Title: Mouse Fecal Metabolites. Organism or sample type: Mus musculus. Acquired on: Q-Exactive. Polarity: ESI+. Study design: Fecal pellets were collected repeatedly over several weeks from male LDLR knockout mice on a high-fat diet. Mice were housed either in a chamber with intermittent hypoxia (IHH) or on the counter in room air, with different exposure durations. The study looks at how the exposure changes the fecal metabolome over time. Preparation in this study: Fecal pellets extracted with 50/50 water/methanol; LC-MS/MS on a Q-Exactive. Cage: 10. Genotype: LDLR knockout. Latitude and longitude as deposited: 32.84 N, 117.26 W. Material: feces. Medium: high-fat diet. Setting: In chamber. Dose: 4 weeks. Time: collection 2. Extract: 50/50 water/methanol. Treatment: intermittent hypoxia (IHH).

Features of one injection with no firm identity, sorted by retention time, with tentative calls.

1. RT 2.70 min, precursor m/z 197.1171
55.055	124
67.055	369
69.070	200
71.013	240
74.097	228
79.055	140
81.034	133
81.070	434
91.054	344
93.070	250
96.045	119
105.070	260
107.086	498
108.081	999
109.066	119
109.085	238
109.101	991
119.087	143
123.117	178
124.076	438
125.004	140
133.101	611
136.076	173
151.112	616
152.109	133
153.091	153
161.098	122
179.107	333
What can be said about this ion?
Neutral losses: H2O to 179.107, CH2O2 to 151.112, CH2O2 + H2O to 133.101, C2H2O3 to 123.117. Fragments with one fitting formula: 133.101 C10H13+, 123.117 C9H15+, 109.101 C8H13+, 107.086 C8H11+, 105.070 C8H9+, 93.070 C7H9+, 91.054 C7H7+, 81.070 C6H9+, 81.034 C5H5O+, 79.055 C6H7+, 74.097 C4H12N+, 71.013 C3H3O2+, 69.070 C5H9+, 67.055 C5H7+, 55.055 C4H7+. No formula scored well. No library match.

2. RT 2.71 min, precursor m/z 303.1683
70.065	46	C4H8N+
81.070	29
86.096	73	C5H12N+
93.070	23
95.086	27
96.081	20
107.049	24
107.086	23
109.102	23
116.071	112	C5H10NO2+ (loss of C12H13NO)
120.081	59	C8H10N+ (loss of C9H13NO3)
121.102	22
122.060	37
124.076	254	C7H10NO+ (loss of C10H13NO2)
126.022	24
136.076	92	C8H10NO+ (loss of C9H13NO2)
138.092	56	C8H12NO+ (loss of C9H11NO2)
145.102	22
162.094	26
164.070	388	C9H10NO2+ (loss of C8H13NO)
166.086	21
180.102	999	C10H14NO2+ (loss of C7H9NO)
181.105	129
182.081	154	C9H12NO3+ (loss of C8H11N)
257.128	35
285.185	27
287.205	25
303.172	43	C17H23N2O3+ precursor
Identity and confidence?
Ion formula probably C17H23N2O3+. The call may need more than this one scan.
Structure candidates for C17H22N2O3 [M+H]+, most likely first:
  CCC1=C(C)C(=O)NC1=Cc1[nH]c(C)c(CCC(=O)O)c1C (0.10)
  other (0.90)

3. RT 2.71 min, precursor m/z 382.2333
70.065	84	C4H8N+
72.081	81	C4H10N+
84.044	33
86.096	225	C5H12N+
116.071	49	C5H10NO2+
120.081	182	C8H10N+
124.076	82	C7H10NO+
126.022	56
132.102	33
136.076	72	C8H10NO+
147.117	66	C11H15+
164.071	561	C9H10NO2+
165.074	65
166.086	34
176.107	49	C11H14NO+
182.081	999	C9H12NO3+
183.085	127
192.138	46	C12H18NO+ (loss of C7H14N2O4)
193.123	145	C12H17O2+ (loss of C7H15N3O3)
194.126	37
216.138	45	C14H18NO+ (loss of C5H14N2O4)
234.149	591	C14H20NO2+ (loss of C5H12N2O3)
235.152	86
313.179	41
331.191	56
347.185	39
363.217	49
365.193	35
Identity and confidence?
Ion formula probably C19H32N3O5+. Another ion of the same compound would help confirm this.

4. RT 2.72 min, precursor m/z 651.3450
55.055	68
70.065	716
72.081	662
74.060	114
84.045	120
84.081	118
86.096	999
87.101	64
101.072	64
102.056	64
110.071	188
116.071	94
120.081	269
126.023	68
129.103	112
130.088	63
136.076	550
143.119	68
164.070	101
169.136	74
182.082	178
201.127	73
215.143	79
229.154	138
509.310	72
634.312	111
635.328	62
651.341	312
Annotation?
Fragments with one fitting formula: 120.081 C8H10N+, 116.071 C5H10NO2+, 102.056 C4H8NO2+, 86.096 C5H12N+, 84.081 C5H10N+, 84.045 C4H6NO+, 74.060 C3H8NO+, 72.081 C4H10N+, 70.065 C4H8N+, 55.055 C4H7+. No formula scored well. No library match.

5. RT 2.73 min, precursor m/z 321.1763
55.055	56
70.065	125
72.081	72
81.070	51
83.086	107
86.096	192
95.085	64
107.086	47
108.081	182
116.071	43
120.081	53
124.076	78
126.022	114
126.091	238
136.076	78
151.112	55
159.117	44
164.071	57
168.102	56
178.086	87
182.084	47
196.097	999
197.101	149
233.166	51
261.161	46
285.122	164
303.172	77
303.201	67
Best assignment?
Fragments with one fitting formula: 120.081 C8H10N+, 108.081 C7H10N+, 95.085 C7H11+, 86.096 C5H12N+, 83.086 C6H11+, 81.070 C6H9+, 72.081 C4H10N+, 70.065 C4H8N+, 55.055 C4H7+. No formula scored well. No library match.

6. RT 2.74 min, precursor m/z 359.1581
69.070	27
70.065	67	C4H8N+
72.081	80	C4H10N+
81.070	36
86.096	999	C5H12N+
87.100	96
95.086	30
109.065	55	C7H9O+
116.071	31
120.081	42	C8H10N+
123.080	38
126.022	117
132.102	34
137.060	54	C8H9O2+
146.058	36
151.075	41	C9H11O2+
187.147	39
199.181	370
200.184	100
204.063	350	C9H11NNaO3+ (loss of C8H13NO2)
205.067	37
206.043	79	C8H9NNaO4+ (loss of C9H15NO)
221.066	32
227.175	128
228.178	55
245.185	41
276.089	48
359.157	873	C17H24N2NaO5+ precursor
Best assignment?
C17H24N2NaO5+; most likely C17H24N2O5 as [M+Na]+. No structure assigned.

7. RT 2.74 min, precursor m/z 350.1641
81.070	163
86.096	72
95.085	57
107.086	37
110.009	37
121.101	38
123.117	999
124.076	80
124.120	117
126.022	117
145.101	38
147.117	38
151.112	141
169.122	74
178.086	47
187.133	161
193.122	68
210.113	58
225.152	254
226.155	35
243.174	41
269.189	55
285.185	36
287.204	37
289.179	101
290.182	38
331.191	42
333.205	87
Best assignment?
Fragments with one fitting formula: 123.117 C9H15+, 95.085 C7H11+, 86.096 C5H12N+, 81.070 C6H9+. No formula scored well. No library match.

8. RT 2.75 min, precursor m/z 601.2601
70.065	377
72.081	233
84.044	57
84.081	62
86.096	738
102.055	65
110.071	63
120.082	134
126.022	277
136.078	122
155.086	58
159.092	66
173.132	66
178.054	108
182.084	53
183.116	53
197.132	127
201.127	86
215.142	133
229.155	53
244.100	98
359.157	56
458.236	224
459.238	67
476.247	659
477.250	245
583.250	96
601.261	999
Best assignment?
Neutral losses: H2O to 583.250. Fragments with one fitting formula: 159.092 C10H11N2+, 155.086 C12H11+, 102.055 C4H8NO2+, 86.096 C5H12N+, 84.081 C5H10N+, 84.044 C4H6NO+, 72.081 C4H10N+, 70.065 C4H8N+. Ranked ion formulas (unconfirmed): C34H35F2N4O4+, score 0.10. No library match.

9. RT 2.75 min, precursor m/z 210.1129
67.055	63	C5H7+ (loss of C6H9NO3)
79.055	50	C6H7+ (loss of C5H9NO3)
81.070	52	C6H9+ (loss of C5H7NO3)
83.086	50	C6H11+ (loss of C5H5NO3)
91.055	66	C7H7+ (loss of C4H9NO3)
93.071	50	C7H9+ (loss of C4H7NO3)
95.049	62	C6H7O+ (loss of C5H9NO2)
95.086	72	C7H11+ (loss of C4H5NO3)
105.070	56	C8H9+ (loss of C3H7NO3)
107.049	87	C7H7O+ (loss of C4H9NO2)
119.086	86	C9H11+ (loss of C2H5NO3)
123.081	94	C8H11O+ (loss of C3H5NO2)
124.076	999	C7H10NO+ (loss of C4H6O2)
125.081	87
133.103	77
138.092	54	C8H12NO+ (loss of C3H4O2)
147.117	92
151.114	89
155.085	58
164.109	193
165.091	98	C10H13O2+ (loss of CH3NO)
173.097	64
183.120	68
191.107	124
192.106	82
194.121	62
196.125	74
210.113	414	C11H16NO3+ precursor
Annotation?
C11H16NO3+; most likely C11H15NO3 as [M+H]+. No structure assigned.

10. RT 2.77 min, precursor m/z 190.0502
116.050	20
144.044	23
162.055	999	C9H8NO2+ (loss of CO)
163.058	121
190.050	796	C10H8NO3+ precursor
Best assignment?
Likely Kynurenic acid, O=C(O)c1cc(=O)c2ccccc2[nH]1 (C10H7NO3, [M+H]+). Class: Quinolines and derivatives.
Structure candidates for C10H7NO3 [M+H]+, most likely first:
  Kynurenic acid, O=C(O)c1cc(=O)c2ccccc2[nH]1 (0.79)
  8-hydroxy-2-quinolinecarboxylic acid, O=C(O)c1ccc2cccc(O)c2n1 (0.05)
  other (0.16)

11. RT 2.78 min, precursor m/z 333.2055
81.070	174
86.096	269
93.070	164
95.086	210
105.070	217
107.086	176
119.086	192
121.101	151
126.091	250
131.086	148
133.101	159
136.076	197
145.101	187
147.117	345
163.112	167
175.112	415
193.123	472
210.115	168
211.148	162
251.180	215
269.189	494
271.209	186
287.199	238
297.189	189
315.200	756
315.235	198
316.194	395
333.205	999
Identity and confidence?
Neutral losses: CH2O2 to 287.199, CH2O2 + H2O to 269.189. Fragments with one fitting formula: 147.117 C11H15+, 145.101 C11H13+, 133.101 C10H13+, 131.086 C10H11+, 121.101 C9H13+, 119.086 C9H11+, 107.086 C8H11+, 105.070 C8H9+, 95.086 C7H11+, 93.070 C7H9+, 86.096 C5H12N+, 81.070 C6H9+. No formula scored well. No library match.

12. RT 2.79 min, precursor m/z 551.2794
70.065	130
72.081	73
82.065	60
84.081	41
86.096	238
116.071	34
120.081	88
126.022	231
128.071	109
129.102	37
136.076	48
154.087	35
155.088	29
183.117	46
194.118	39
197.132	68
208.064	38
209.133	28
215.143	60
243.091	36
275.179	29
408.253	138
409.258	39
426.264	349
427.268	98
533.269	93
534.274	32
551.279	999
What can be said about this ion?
Neutral losses: H2O to 533.269. Fragments with one fitting formula: 120.081 C8H10N+, 116.071 C5H10NO2+, 86.096 C5H12N+, 84.081 C5H10N+, 82.065 C5H8N+, 72.081 C4H10N+, 70.065 C4H8N+. Ranked ion formulas (unconfirmed): C28H43N2O7S+, score 0.17. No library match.

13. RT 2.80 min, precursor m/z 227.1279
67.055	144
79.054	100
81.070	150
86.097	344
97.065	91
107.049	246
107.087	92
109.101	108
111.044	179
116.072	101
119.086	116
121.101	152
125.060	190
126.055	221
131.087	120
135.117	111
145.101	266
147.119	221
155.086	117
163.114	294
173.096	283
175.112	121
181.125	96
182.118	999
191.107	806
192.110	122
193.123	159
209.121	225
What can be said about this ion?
Neutral losses: 2 H2O to 191.107, 3 H2O to 173.096, C6H10O4 to 81.070. Fragments with one fitting formula: 135.117 C10H15+, 121.101 C9H13+, 119.086 C9H11+, 109.101 C8H13+, 86.097 C5H12N+, 81.070 C6H9+, 79.054 C6H7+, 67.055 C5H7+. No formula scored well. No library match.

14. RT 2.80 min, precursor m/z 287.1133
81.070	46	C6H9+
86.096	40
93.070	42	C7H9+ (loss of C7H6N4O3)
95.085	51	C7H11+ (loss of C7H4N4O3)
107.085	39
121.065	51	C8H9O+ (loss of C6H6N4O2)
130.065	95	C9H8N+ (loss of C5H7N3O3)
133.101	36
145.101	37
147.117	42	C11H15+ (loss of C3N4O3)
157.075	81	C10H9N2+ (loss of C4H6N2O3)
171.117	34
175.087	999	C10H11N2O+ (loss of C4H4N2O2)
176.090	123
184.087	56	C11H10N3+ (loss of C3H5NO3)
186.103	147	C11H12N3+ (loss of C3H3NO3)
202.097	53	C11H12N3O+ (loss of C3H3NO2)
217.122	67
230.092	705	C12H12N3O2+ (loss of C2H3NO)
231.095	123
235.131	34
243.087	84	C12H11N4O2+ (loss of C2H4O)
255.087	52	C13H11N4O2+ (loss of CH4O)
257.103	88	C13H13N4O2+ (loss of CH2O)
269.189	44
271.204	33
273.098	283	C13H13N4O3+ (loss of CH2)
274.101	52
Best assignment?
Ion formula probably C14H15N4O3+.

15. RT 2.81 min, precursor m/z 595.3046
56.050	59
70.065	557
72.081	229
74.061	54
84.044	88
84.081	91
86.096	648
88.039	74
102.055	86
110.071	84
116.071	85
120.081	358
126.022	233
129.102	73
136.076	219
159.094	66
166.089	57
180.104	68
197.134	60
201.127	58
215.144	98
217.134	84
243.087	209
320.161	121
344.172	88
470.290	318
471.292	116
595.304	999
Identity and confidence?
Fragments with one fitting formula: 120.081 C8H10N+, 116.071 C5H10NO2+, 102.055 C4H8NO2+, 88.039 C3H6NO2+, 86.096 C5H12N+, 84.081 C5H10N+, 84.044 C4H6NO+, 74.061 C3H8NO+, 72.081 C4H10N+, 70.065 C4H8N+, 56.050 C3H6N+. No formula scored well. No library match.

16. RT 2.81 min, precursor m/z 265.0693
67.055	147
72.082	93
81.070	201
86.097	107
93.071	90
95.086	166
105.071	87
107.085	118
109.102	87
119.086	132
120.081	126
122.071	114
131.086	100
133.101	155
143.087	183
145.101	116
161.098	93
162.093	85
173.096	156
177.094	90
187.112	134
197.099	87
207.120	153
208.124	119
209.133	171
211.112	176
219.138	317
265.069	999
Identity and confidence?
Composition C12H10N4NaO2+; not identified further. Another ion of the same compound would help confirm this. Much of the strong signal is not assigned to this ion.

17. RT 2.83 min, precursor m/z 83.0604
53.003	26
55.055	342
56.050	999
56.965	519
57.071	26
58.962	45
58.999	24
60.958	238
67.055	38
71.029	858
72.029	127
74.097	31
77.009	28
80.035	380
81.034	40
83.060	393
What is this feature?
Composition C4H7N2+; not identified further. A better scan would help confirm this. Much of the strong signal is not assigned to this ion.

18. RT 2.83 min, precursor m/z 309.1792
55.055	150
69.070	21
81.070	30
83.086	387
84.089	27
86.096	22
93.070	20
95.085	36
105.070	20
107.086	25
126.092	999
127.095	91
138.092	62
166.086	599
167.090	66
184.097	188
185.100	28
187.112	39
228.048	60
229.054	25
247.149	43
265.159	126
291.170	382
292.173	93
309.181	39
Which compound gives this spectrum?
Neutral losses: H2O to 291.170. Ranked ion formulas (unconfirmed): C16H25N2O4+, score 0.73. Top candidate: [M+H]+ of C16H24N2O4. If C16H25N2O4+: main product ions: 291.170 C16H23N2O3+, 184.097 C9H14NO3+, 166.086 C9H12NO2+, 138.092 C8H12NO+, 126.092 C7H12NO+, 83.086 C6H11+, 55.055 C4H7+. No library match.

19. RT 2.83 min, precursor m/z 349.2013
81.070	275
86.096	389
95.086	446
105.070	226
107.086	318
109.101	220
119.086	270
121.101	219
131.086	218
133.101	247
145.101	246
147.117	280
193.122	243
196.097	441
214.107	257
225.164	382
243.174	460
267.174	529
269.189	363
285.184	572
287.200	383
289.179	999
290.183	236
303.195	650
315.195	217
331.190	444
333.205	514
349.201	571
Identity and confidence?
Neutral losses: H2O to 331.190, CH2O2 to 303.195, C2H4O2 to 289.179, CH2O2 + H2O to 285.184. Fragments with one fitting formula: 147.117 C11H15+, 145.101 C11H13+, 133.101 C10H13+, 131.086 C10H11+, 121.101 C9H13+, 119.086 C9H11+, 109.101 C8H13+, 107.086 C8H11+, 105.070 C8H9+, 95.086 C7H11+, 86.096 C5H12N+, 81.070 C6H9+. No formula scored well. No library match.
